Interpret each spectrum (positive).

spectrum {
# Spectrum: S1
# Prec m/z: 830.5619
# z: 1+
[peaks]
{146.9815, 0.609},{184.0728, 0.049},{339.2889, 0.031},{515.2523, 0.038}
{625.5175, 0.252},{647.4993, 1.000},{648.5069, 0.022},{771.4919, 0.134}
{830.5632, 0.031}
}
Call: Ion C46H82NNaO8P+, likely [M+Na]+ of C46H82NO8P; structure open. tR 53.3 min.
Peak assignments: m/z 830.5632 precursor | m/z 771.4919 C43H73NaO8P+ (loss of C3H9N) | m/z 146.9815 C2H5NaO4P+

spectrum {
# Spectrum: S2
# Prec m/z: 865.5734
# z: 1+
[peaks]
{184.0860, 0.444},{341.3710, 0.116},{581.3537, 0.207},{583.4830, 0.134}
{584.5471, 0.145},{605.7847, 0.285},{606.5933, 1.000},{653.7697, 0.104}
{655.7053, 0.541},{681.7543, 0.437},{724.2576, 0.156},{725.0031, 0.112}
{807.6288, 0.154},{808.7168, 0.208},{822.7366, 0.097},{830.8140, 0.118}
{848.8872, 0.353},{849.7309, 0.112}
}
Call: Tentative composition C45H86O13P+. This ion alone may not settle the call. Some main peaks are unassigned, so the spectrum may be mixed. tR 53.0 min.

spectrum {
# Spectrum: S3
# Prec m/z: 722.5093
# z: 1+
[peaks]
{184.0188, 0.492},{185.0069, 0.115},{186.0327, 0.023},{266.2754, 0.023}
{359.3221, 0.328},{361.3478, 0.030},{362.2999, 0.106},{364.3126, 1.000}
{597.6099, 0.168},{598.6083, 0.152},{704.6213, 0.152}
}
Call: Tentative composition C41H73NO7P+. This scan alone may not settle the call. Some main peaks are unassigned, so the spectrum may be mixed. tR 53.2 min.

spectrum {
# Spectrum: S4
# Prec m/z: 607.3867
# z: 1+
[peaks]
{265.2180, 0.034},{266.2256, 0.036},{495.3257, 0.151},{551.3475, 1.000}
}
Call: Tentative composition C38H56O4P+. This scan alone may not settle the call. tR 54.5 min.

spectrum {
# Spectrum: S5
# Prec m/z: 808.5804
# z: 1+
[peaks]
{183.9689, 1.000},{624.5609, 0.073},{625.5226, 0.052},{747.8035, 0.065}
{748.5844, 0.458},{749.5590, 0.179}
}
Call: Tentative composition C46H83NO8P+. Some main peaks are unassigned, so the spectrum may be mixed. tR 54.1 min.

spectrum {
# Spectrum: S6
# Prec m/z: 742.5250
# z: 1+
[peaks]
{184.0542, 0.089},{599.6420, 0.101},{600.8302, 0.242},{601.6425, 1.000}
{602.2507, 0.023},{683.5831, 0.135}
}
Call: Tentative composition C41H75NO8P+. The selected precursor is its M+2 isotope peak. tR 53.8 min.

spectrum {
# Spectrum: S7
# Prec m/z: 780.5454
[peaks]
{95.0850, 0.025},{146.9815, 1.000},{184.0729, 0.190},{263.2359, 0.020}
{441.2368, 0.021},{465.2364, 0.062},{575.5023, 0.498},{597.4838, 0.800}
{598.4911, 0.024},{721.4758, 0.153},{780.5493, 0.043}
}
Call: Ion C42H80NNaO8P+, likely [M+Na]+ of C42H80NO8P; structure open. Class: Glycerophospholipids. tR 53.5 min.
Peak assignments: m/z 780.5493 precursor | m/z 721.4758 C39H71NaO8P+ (loss of C3H9N) | m/z 575.5023 C37H67O4+ | m/z 465.2364 C23H39NaO6P+ | m/z 146.9815 C2H5NaO4P+

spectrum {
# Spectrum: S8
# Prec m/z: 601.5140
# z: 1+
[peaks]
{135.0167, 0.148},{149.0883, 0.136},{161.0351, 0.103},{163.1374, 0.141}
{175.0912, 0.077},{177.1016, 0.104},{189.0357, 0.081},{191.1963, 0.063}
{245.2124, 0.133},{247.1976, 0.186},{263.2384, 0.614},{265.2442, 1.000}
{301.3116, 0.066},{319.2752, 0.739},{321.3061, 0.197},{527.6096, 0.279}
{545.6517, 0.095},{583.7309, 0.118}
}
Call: Tentative composition C39H69O4+. This scan alone may not settle the call. tR 54.5 min.

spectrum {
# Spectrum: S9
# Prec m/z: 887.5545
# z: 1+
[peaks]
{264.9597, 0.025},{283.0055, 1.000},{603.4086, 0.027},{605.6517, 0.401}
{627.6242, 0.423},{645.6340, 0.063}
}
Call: A weak lead: PI 36:1, C45H85O13P, [M+Na]+. This scan alone may not settle the call. tR 53.1 min.
Peak assignments: m/z 627.6242 C40H83O4+

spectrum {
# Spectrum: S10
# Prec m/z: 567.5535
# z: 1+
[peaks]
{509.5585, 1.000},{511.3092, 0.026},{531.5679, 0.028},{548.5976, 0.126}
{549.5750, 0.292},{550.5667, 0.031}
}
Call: Reads as inorganic or metal-containing ion. This scan alone may not settle the call. tR 54.4 min.

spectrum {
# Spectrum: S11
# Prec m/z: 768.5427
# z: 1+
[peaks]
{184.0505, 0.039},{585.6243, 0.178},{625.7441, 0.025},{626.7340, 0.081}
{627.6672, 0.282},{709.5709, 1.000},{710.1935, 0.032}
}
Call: Tentative composition C41H80NNaO8P+. This scan alone may not settle the call. Some main peaks are unassigned, so the spectrum may be mixed. tR 53.9 min.

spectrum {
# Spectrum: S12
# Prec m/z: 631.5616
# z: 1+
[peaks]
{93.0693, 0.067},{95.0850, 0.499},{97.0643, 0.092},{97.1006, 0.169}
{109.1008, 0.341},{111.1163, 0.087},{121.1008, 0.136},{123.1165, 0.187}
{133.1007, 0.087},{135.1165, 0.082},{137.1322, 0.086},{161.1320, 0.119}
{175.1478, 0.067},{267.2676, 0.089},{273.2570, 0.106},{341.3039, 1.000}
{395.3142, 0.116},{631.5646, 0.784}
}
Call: Ion C41H75O4+, likely [M+H-H2O]+ of C41H76O5; structure open. Class: Glycerolipids. tR 54.4 min.
Peak assignments: m/z 631.5646 precursor | m/z 395.3142 C24H43O4+ | m/z 341.3039 C21H41O3+ | m/z 273.2570 C20H33+ | m/z 267.2676 C18H35O+ | m/z 175.1478 C13H19+ | m/z 161.1320 C12H17+ | m/z 137.1322 C10H17+ | m/z 135.1165 C10H15+ | m/z 133.1007 C10H13+ | m/z 123.1165 C9H15+ | m/z 121.1008 C9H13+ | m/z 111.1163 C8H15+ | m/z 109.1008 C8H13+ | m/z 97.1006 C7H13+ | m/z 97.0643 C6H9O+ | m/z 95.0850 C7H11+ | m/z 93.0693 C7H9+

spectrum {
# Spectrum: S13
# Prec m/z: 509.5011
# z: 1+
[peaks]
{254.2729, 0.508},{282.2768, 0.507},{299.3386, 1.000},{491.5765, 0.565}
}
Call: Composition C32H65N2O2+; not identified further. This scan alone may not settle the call. Some main peaks are unassigned, so the spectrum may be mixed. tR 54.3 min.

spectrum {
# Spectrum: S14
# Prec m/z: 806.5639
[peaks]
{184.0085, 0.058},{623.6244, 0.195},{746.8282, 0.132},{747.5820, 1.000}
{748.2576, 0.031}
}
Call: Tentative composition C46H81NO8P+. tR 53.7 min.

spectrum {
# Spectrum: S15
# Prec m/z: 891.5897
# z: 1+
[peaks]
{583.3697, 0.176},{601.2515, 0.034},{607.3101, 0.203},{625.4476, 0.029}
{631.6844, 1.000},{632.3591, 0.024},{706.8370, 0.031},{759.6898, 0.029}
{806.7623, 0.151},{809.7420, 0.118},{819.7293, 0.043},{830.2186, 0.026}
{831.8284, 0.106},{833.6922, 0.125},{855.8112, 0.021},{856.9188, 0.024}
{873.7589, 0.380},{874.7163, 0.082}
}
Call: Tentative composition C47H88O13P+. This ion alone may not settle the call. Some main peaks are unassigned, so the spectrum may be mixed. tR 53.7 min.

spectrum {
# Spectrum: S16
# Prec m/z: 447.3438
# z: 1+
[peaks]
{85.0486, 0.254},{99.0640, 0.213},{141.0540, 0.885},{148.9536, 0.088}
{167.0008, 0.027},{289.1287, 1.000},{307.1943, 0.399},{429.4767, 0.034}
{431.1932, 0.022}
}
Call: Tentative composition C28H47O4+. This scan alone may not settle the call. Some main peaks are unassigned, so the spectrum may be mixed. tR 53.1 min.

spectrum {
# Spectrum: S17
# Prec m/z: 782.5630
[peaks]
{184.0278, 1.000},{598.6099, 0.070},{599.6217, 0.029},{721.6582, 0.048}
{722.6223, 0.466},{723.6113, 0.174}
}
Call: Tentative composition C44H81NO8P+. Class: Glycerophospholipids. This scan alone may not settle the call. tR 53.5 min.
Peak assignments: m/z 184.0278 C8H9O3P+•

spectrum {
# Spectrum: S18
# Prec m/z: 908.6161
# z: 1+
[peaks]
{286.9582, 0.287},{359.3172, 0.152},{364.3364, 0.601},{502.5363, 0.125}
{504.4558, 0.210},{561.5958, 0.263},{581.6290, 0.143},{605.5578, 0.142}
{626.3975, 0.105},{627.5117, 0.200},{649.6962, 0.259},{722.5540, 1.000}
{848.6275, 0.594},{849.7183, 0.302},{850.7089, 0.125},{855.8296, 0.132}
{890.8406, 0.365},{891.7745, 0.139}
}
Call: Tentative composition C47H91NO13P+. This scan alone may not settle the call. tR 53.6 min.

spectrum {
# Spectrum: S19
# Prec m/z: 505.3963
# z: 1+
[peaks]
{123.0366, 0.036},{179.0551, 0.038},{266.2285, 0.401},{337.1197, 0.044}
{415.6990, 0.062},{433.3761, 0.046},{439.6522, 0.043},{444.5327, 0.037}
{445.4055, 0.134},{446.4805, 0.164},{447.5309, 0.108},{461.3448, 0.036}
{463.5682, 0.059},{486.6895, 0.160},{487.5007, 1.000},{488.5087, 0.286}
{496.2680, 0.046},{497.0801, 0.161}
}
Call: Tentative composition C30H53N2O4+. This scan alone may not settle the call. tR 53.9 min.

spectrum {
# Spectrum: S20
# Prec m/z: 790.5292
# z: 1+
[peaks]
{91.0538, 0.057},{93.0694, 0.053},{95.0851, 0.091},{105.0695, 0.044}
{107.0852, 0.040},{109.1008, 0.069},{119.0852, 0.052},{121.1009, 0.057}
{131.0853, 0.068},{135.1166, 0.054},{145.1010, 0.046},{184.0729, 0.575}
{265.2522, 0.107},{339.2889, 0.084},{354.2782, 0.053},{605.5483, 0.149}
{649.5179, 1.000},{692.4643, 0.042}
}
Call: Tentative composition C45H77NO8P+. This scan alone may not settle the call. tR 53.3 min.
Peak assignments: m/z 692.4643 C39H67NO7P+ (loss of C6H10O) | m/z 649.5179 C43H69O4+ | m/z 605.5483 C39H73O4+ | m/z 354.2782 C24H36NO+ | m/z 339.2889 C21H39O3+ | m/z 265.2522 C18H33O+ | m/z 184.0729 C5H15NO4P+ | m/z 145.1010 C11H13+ | m/z 135.1166 C10H15+ | m/z 131.0853 C10H11+ | m/z 121.1009 C9H13+ | m/z 119.0852 C9H11+ | m/z 109.1008 C8H13+ | m/z 107.0852 C8H11+ | m/z 105.0695 C8H9+ | m/z 95.0851 C7H11+ | m/z 93.0694 C7H9+ | m/z 91.0538 C7H7+

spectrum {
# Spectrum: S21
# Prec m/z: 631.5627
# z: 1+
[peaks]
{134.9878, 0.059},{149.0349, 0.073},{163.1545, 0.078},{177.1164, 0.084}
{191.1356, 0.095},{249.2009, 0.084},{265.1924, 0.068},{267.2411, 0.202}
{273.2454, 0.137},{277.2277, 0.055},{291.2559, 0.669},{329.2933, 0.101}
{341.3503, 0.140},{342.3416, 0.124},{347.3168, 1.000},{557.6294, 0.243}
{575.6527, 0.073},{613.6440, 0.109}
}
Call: Tentative composition C41H75O4+. This scan alone may not settle the call. tR 53.5 min.

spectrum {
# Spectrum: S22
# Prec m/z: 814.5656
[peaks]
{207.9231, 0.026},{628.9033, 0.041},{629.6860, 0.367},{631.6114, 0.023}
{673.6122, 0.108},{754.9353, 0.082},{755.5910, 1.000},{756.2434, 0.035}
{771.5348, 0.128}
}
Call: Tentative composition C46H82NNaO7P+. This scan alone may not settle the call. Some main peaks are unassigned, so the spectrum may be mixed. tR 54.5 min.

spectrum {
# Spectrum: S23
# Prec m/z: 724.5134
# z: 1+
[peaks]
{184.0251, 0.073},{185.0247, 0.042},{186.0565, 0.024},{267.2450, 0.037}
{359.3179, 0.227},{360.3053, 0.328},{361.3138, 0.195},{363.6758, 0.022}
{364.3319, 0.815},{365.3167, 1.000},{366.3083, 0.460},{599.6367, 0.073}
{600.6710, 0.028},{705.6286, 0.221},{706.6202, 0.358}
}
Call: Tentative composition C41H73NO7P+. The selected precursor is its M+2 isotope peak. tR 53.4 min.

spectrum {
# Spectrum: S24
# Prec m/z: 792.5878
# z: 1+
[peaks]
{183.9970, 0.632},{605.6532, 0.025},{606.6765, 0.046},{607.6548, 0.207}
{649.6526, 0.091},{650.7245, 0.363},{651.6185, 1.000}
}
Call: Tentative composition C46H83NO7P+. This scan alone may not settle the call. Some main peaks are unassigned, so the spectrum may be mixed. tR 53.4 min.

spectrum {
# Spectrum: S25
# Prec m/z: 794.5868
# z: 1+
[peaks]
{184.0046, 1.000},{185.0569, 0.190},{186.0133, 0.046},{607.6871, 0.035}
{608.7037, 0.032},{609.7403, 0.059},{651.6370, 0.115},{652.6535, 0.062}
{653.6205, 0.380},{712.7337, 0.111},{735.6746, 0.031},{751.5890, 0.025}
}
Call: Tentative composition C42H85NO10P+. This scan alone may not settle the call. tR 53.5 min.

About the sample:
Organism: Homo sapiens
Mass spectrometer: LTQ Orbitrap Velos
Preparation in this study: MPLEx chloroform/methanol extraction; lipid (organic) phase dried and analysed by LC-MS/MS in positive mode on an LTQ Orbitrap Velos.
Material: Calu-3 2B4 cells
Method: lipidomics, positive mode
Treatment: MERS-CoV delta16 mutant infection
Time: 7 hours
Title: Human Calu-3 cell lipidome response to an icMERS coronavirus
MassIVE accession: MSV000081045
